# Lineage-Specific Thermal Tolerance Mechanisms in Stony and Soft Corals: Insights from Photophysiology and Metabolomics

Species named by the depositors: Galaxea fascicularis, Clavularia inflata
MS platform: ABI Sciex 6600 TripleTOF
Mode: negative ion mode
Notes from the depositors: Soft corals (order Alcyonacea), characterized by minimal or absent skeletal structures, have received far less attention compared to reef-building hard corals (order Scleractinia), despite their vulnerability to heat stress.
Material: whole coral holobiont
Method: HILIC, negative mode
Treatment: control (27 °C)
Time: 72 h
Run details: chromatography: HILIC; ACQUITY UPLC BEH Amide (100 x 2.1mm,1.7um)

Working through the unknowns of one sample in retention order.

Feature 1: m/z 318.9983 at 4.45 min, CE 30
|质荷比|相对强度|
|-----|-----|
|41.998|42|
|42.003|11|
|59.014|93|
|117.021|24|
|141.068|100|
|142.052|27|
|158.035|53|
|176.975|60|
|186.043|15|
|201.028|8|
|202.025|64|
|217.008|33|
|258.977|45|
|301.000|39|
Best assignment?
Precursor loses C2H4O2 to 258.977. Fragments with one fitting formula: 59.014 C2H3O2-. Ranked ion formulas (unconfirmed): C8H9N4O6P2- (score 0.12, explains 89%). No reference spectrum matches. The spectrum may be mixed.

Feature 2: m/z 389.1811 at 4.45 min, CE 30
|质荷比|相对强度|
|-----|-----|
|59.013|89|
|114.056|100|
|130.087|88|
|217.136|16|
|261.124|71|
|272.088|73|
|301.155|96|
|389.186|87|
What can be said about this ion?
Fragments with one fitting formula: 59.013 C2H3O2-. Ranked ion formulas (unconfirmed): C19H25N4O5- (score 0.33, explains 100%). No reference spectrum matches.

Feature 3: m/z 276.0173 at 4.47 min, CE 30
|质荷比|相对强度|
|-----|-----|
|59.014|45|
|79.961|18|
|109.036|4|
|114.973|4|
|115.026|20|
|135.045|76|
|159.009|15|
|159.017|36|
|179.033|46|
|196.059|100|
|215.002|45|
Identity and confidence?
C9H10NO7S-; most likely C9H11NO7S as [M-H]-. No structure assigned. A better scan would help confirm this. Confidence 0.75.
Peak formulas, by exact mass: 59.014: C2H3O2-; 135.045: C8H7O2-; 179.033: C9H7O4- (loss of H3NO3S); 196.059: C9H10NO4- (loss of SO3); 215.002: C8H7O5S- (loss of CH3NO2)

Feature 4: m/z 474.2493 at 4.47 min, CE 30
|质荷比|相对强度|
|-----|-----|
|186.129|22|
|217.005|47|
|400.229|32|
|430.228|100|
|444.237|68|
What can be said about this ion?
Precursor loses CH2O to 444.237. Ranked ion formulas (unconfirmed): C19H41NO10P- (score 0.21, explains 100%). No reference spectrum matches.

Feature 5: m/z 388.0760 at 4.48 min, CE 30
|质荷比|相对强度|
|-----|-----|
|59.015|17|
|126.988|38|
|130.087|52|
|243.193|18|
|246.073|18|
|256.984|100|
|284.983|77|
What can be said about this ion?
Fragments with one fitting formula: 59.015 C2H3O2-. Ranked ion formulas (unconfirmed): C16H19ClNO8- (score 0.11, explains 91%); C15H19NO9P- (score 0.08, explains 91%). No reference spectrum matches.

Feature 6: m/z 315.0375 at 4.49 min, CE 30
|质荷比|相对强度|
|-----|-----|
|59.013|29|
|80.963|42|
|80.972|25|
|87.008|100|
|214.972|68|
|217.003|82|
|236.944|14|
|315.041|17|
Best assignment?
Fragments with one fitting formula: 87.008 C3H3O3-, 59.013 C2H3O2-. No formula scored well. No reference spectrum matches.

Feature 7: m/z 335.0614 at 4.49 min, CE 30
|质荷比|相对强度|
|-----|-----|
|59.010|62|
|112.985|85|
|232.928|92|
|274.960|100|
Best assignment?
Ion formula probably C12H15O11-. A better scan would help confirm this. Much of the strong signal is not assigned to this ion. The spectrum may be mixed.

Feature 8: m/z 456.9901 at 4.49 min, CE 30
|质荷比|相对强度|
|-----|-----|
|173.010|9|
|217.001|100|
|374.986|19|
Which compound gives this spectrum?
Reads as metal adduct ion. Confidence 0.57.
